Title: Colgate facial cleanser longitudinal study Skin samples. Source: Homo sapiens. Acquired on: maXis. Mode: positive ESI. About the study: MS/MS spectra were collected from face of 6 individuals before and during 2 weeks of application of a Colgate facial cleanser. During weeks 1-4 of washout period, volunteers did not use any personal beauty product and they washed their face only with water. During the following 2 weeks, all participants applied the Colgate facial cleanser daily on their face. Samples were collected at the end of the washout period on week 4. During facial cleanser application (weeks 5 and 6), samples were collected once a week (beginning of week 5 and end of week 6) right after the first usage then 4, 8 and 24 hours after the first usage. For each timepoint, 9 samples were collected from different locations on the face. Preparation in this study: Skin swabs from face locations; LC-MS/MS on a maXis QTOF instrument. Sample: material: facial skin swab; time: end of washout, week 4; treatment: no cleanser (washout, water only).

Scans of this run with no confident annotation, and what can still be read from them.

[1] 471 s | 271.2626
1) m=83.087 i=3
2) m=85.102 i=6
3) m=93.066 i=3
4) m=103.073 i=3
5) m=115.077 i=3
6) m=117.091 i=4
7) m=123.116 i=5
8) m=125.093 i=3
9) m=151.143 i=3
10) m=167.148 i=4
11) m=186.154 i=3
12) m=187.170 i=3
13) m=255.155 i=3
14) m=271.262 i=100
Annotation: The ion is C17H35O2+.

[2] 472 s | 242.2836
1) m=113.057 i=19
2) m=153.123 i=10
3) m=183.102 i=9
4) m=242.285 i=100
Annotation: The ion is C16H36N+.

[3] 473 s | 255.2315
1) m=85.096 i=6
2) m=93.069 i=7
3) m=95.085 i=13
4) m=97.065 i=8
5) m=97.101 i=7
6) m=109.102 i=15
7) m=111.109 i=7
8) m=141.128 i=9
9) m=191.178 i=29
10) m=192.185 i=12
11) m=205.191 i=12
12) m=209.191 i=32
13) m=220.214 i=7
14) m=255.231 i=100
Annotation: Neutral losses: C2H6O to 209.191. Assigned ions: 209.191 C14H25O+, 191.178 C14H23+. Tentatively the lipid FA 14:1 ethyl ester (C16H30O2, [M+H]+). Confidence 0.56.

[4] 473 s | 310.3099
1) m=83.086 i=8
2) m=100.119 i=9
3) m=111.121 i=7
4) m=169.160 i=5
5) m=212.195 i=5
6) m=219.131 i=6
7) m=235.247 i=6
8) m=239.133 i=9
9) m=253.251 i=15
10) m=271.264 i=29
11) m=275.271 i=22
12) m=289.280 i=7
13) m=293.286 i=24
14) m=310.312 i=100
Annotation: Main product ions: 275.271 C20H35+, 253.251 C17H33O+, 83.086 C6H11+. Likely formula C20H39NO ([M+H]+, ion C20H40NO+).

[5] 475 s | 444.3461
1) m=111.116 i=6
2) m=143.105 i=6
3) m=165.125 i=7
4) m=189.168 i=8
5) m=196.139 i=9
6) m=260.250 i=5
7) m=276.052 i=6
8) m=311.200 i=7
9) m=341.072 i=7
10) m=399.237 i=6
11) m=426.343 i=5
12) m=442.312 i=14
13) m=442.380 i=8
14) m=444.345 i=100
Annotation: Ion formula probably C28H46NO3+.

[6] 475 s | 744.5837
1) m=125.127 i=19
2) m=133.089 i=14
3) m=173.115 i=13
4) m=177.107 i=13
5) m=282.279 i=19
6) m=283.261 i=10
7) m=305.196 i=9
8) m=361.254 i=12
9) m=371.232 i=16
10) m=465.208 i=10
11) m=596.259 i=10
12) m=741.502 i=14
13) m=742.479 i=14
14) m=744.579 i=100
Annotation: The ion is C38H82NO12+. This scan alone may not settle the call.

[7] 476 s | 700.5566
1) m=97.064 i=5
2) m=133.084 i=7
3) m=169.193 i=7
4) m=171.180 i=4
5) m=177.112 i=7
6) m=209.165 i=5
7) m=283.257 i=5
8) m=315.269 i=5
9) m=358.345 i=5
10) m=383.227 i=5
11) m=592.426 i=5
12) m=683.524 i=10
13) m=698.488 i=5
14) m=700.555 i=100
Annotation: Assigned ions: 683.524 C36H75O11+, 177.112 C8H17O4+. Ion formula probably C36H78NO11+.

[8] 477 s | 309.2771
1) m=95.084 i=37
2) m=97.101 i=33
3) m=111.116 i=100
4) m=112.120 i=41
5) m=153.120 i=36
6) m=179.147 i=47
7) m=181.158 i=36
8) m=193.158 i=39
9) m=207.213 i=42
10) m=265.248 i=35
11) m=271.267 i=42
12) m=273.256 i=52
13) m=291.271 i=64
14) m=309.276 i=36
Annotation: Neutral losses: 2 H2O to 273.256. Assigned ions: 273.256 C20H33+, 111.116 C8H15+. The ion is C20H37O2+.

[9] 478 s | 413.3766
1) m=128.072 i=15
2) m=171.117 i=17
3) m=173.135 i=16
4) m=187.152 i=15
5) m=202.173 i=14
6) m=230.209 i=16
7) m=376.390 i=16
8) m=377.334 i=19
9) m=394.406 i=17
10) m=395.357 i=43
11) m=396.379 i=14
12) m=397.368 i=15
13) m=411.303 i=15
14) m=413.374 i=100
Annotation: The ion is C29H49O+. This scan alone may not settle the call. Much of the strong signal is not assigned to this ion.

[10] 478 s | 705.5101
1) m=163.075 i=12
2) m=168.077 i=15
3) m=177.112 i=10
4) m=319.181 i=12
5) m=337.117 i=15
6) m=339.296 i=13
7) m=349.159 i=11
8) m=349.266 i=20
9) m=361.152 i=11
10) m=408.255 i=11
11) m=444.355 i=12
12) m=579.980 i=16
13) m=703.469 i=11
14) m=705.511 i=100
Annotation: Ion formula probably C36H74NaO11+. Another ion of the same compound would help confirm this.

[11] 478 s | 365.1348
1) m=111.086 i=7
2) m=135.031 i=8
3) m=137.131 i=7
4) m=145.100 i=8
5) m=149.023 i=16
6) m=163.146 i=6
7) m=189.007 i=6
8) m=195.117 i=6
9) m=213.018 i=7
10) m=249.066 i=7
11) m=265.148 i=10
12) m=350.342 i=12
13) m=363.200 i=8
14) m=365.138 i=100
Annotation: Ion formula probably C20H22NaO5+. This scan alone may not settle the call.

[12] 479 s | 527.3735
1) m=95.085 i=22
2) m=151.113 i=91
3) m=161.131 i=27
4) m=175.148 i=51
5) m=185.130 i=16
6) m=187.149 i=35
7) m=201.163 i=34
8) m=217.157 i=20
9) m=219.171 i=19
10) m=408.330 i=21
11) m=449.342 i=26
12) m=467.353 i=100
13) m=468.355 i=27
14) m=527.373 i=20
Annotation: Neutral losses: C2H4O2 to 467.353. Main product ions: 467.353 C31H47O3+, 449.342 C31H45O2+, 201.163 C15H21+, 187.149 C14H19+, 175.148 C13H19+, 161.131 C12H17+. Ion formula probably C33H51O5+. Confidence 0.84.
Structure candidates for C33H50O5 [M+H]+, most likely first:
COC(=O)C12CCC3(C)C(=CCC4C5(C)CCC(=O)C(C)(C)C5CCC43C)C1CC(C)(C)C(OC(C)=O)C2 (0.13)
COC(=O)C12CCC3(C)C(=CCC4C5(C)CCC(OC(C)=O)C(C)(C)C5CCC43C)C1CC(C)(C)C(=O)C2 (0.09)
COC(=O)C12CCC3(C)C(=CCC4C5(C)CCC(=O)C(C)(C)C5CCC43C)C1CC(C)(C)CC2OC(C)=O (0.03)
none of these (0.75)

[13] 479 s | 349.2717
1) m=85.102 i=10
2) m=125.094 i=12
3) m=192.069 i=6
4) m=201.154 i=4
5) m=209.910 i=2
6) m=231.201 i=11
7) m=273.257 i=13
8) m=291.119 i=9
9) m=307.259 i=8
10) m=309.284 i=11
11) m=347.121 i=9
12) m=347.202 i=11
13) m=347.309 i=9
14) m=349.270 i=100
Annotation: Ion formula probably C22H37O3+. This scan alone may not settle the call.

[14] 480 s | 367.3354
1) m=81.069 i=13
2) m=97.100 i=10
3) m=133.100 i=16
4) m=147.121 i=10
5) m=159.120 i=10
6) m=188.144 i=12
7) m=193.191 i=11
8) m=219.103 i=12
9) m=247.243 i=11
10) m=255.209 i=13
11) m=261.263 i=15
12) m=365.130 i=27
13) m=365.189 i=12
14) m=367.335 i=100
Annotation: The ion is C27H43+. This scan alone may not settle the call.

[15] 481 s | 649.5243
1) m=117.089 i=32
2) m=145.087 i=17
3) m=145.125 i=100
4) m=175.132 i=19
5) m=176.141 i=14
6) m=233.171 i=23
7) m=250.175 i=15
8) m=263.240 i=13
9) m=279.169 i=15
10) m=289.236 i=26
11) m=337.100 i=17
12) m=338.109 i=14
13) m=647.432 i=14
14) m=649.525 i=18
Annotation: Ion formula probably C36H73O9+. This scan alone may not settle the call. Much of the strong signal is not assigned to this ion.
